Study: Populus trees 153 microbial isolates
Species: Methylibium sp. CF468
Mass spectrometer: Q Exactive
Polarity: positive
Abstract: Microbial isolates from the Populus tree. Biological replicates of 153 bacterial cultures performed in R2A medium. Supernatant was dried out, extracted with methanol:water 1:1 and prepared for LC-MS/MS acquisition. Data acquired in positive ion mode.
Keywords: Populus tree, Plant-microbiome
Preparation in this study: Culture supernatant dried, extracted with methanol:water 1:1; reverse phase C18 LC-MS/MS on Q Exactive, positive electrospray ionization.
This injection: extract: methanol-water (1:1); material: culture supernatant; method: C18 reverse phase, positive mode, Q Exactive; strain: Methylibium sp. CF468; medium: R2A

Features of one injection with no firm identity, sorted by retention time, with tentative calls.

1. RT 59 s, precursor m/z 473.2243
136.076:100 299.139:92[C17H19N2O3+ loss of C3H14N2O6] 129.102:75 276.135:48[C14H18N3O3+ loss of C6H15NO6] 312.156:46[C14H22N3O5+ loss of C6H11NO4] 294.145:43[C14H20N3O4+ loss of C6H13NO5] 197.092:38[C9H13N2O3+] 225.124:33[C11H17N2O3+] 102.055:31[C4H8NO2+] 249.124:29[C13H17N2O3+]
-> C20H33N4O9+; most likely C20H32N4O9 as [M+H]+. No structure assigned. This scan alone may not settle the call.

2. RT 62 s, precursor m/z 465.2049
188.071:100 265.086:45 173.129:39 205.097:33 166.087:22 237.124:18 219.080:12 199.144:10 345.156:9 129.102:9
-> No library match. Candidate ion formulas, none certain: C23H33N2O6S+ 0.11. Fragments with one fitting formula: 173.129 C8H17N2O2+.

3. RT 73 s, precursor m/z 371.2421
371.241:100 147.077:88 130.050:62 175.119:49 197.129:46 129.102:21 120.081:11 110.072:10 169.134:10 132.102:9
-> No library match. Candidate ion formulas, none certain: C19H32N4NaO2+ 0.31. Fragments with one fitting formula: 169.134 C9H17N2O+, 147.077 C5H11N2O3+, 132.102 C6H14NO2+, 130.050 C5H8NO3+, 110.072 C5H8N3+.

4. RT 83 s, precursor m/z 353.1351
222.040:100[C10H8NO5+ loss of C6H13NO2] 353.135:37[C16H21N2O7+ (precursor)] 309.145:17[C15H21N2O5+ loss of CO2] 263.139:13[C14H19N2O3+ loss of C2H2O4] 129.102:11 182.045:10[C8H8NO4+ loss of C8H13NO3] 120.081:8 173.129:6[C8H17N2O2+ loss of C8H4O5] 166.087:6[C9H12NO2+ loss of C7H9NO5] 223.044:6
-> C16H21N2O7+; most likely C16H20N2O7 as [M+H]+. No structure assigned.

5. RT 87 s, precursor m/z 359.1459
183.149:100[C10H19N2O+ loss of C5H4O7] 129.102:58 211.144:36[C11H19N2O2+ loss of C4H4O6] 184.097:36[C9H14NO3+ loss of C6H9NO5] 212.092:27[C10H14NO4+ loss of C5H9NO4] 118.086:23[C5H12NO2+] 184.153:19 185.165:18 261.145:14[C11H21N2O5+ loss of C4H2O3] 295.129:12[C14H19N2O5+ loss of CH2O2 + H2O]
-> Best ion formula, uncertain: C15H23N2O8+. This scan alone may not settle the call.

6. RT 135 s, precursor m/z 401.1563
226.108:100[C11H16NO4+ loss of C6H9NO5] 164.107:46[C10H14NO+] 182.118:38[C10H16NO2+] 208.097:35[C11H14NO3+ loss of C6H11NO6] 148.061:33[C5H10NO4+] 288.203:25 102.055:20[C4H8NO2+] 130.050:19[C5H8NO3+] 180.102:14[C10H14NO2+] 175.119:12
-> C17H25N2O9+; most likely C17H24N2O9 as [M+H]+. No structure assigned.

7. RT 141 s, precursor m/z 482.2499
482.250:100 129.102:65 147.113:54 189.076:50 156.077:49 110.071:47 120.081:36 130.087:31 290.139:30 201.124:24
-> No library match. Formula: undetermined. Fragments with one fitting formula: 156.077 C6H10N3O2+, 147.113 C6H15N2O2+, 130.087 C6H12NO2+, 110.071 C5H8N3+.

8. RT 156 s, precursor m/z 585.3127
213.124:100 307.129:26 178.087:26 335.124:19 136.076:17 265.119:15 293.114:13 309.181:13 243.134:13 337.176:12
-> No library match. Candidate ion formulas, none certain: C27H45N4O10+ 0.15.

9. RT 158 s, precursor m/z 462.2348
229.155:100[C11H21N2O3+] 331.141:26[C16H19N4O4+ loss of C6H13NO2] 462.235:21[C22H32N5O6+ (precursor)] 230.159:18 166.087:17[C9H12NO2+] 157.098:13[C7H13N2O2+] 110.071:12[C5H8N3+] 303.145:11[C15H19N4O3+ loss of C7H13NO3] 129.102:11 205.100:9
-> C22H32N5O6+; most likely C22H31N5O6 as [M+H]+. No structure assigned.

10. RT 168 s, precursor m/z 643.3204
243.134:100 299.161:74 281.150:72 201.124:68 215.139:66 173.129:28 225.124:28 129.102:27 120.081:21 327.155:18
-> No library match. Formula: undetermined. Fragments with one fitting formula: 173.129 C8H17N2O2+.

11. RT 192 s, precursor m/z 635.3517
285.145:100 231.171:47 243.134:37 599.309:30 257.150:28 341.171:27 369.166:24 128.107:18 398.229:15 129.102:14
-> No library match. Formula: undetermined. Fragments with one fitting formula: 128.107 C7H14NO+.

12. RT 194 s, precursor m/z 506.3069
241.191:100[C13H25N2O2+] 227.103:84[C10H15N2O4+] 229.155:77[C11H21N2O3+] 227.176:67[C12H23N2O2+] 166.087:42[C9H12NO2+] 128.107:40[C7H14NO+] 269.186:38[C14H25N2O3+] 199.108:36[C9H15N2O3+] 325.176:33 199.181:32[C11H23N2O+]
-> Best ion formula, uncertain: C23H44N3O9+. This scan alone may not settle the call.

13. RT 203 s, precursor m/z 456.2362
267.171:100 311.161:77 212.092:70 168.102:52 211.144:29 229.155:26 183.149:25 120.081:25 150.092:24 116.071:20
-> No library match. Formula: undetermined. Fragments with one fitting formula: 150.092 C9H12NO+, 116.071 C5H10NO2+.

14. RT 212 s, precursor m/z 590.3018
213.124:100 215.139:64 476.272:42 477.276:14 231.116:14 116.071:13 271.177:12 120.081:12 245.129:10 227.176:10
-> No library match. Formula: undetermined. Fragments with one fitting formula: 116.071 C5H10NO2+.

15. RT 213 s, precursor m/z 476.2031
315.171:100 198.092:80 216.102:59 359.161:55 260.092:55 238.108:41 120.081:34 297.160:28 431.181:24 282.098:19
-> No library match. Candidate ion formulas, none certain: C23H30N3O8+ 0.44. Precursor loses CH3NO to 431.181.

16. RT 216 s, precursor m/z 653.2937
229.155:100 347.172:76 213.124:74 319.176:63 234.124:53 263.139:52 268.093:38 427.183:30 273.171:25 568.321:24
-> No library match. Formula: undetermined.

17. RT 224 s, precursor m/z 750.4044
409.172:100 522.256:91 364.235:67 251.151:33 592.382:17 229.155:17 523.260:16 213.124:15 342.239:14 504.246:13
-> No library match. Formula: undetermined.

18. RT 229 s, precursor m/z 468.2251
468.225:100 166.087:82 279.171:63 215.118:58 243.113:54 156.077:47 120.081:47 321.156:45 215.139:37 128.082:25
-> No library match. Candidate ion formulas, none certain: C24H30N5O5+ 0.11. Fragments with one fitting formula: 156.077 C6H10N3O2+, 128.082 C5H10N3O+.

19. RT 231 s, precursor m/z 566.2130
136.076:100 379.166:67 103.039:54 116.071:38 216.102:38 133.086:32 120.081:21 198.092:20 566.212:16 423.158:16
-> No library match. Candidate ion formulas, none certain: C29H32N3O9+ 0.13. Fragments with one fitting formula: 133.086 C6H13O3+, 116.071 C5H10NO2+, 103.039 C4H7O3+.

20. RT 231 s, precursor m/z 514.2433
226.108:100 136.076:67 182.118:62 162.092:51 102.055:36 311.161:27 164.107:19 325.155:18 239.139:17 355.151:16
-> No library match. Formula: undetermined. Fragments with one fitting formula: 164.107 C10H14NO+, 102.055 C4H8NO2+.

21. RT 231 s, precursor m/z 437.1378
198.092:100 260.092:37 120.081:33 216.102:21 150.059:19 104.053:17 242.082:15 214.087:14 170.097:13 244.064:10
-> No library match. Candidate ion formulas, none certain: C20H25N2O7S+ 0.72. Top candidate: [M+H]+ of C20H24N2O7S. Assuming C20H25N2O7S+: fragments: 260.092 C14H14NO4+, 244.064 C10H14NO4S+, 242.082 C14H12NO3+, 216.102 C13H14NO2+, 214.087 C13H12NO2+, 198.092 C13H12NO+, 170.097 C12H12N+, 150.059 C5H12NO2S+, 104.053 C4H10NS+.

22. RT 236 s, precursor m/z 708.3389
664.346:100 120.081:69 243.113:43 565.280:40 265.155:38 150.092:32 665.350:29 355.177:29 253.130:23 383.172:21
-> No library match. Formula: undetermined. Fragments with one fitting formula: 150.092 C9H12NO+.

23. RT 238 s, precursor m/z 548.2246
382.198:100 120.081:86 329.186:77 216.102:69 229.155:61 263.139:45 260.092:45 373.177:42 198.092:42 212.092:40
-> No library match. Candidate ion formulas, none certain: C26H34N3O10+ 0.18.

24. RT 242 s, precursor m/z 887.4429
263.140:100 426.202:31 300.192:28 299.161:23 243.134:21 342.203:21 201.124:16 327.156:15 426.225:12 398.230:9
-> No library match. Formula: undetermined.

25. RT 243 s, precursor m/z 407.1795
363.190:100[C17H28N2NaO5+ loss of CO2] 250.105:50[C11H17NNaO4+ loss of C7H11NO3] 206.115:19[C10H17NNaO2+] 121.026:15[C5H6NaO2+] 364.193:11 251.109:3
-> C18H28N2NaO7+; most likely C18H28N2O7 as [M+Na]+. No structure assigned.

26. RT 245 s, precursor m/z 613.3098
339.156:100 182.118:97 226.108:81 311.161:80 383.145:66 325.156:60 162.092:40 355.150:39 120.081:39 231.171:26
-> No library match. Candidate ion formulas, none certain: C31H46N2NaO9+ 0.13.

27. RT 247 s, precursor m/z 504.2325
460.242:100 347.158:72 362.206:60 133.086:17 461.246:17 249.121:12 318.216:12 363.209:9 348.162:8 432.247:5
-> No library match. Formula: undetermined. Precursor loses CO2 to 460.242. Fragments with one fitting formula: 133.086 C6H13O3+.

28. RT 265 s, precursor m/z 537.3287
279.171:100[C15H23N2O3+] 307.166:96[C16H23N2O4+] 166.086:36[C9H12NO2+] 392.255:18[C21H34N3O4+ loss of C6H11NO3] 212.092:14[C10H14NO4+] 420.250:10[C22H34N3O5+ loss of C5H11NO2] 325.176:10[C16H25N2O5+] 308.169:9 280.174:7 537.328:5[C27H45N4O7+ (precursor)]
-> Best ion formula, uncertain: C27H45N4O7+. This ion alone may not settle the call.

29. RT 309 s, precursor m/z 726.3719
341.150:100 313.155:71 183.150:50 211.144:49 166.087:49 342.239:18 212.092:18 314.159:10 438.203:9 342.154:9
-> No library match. Formula: undetermined.
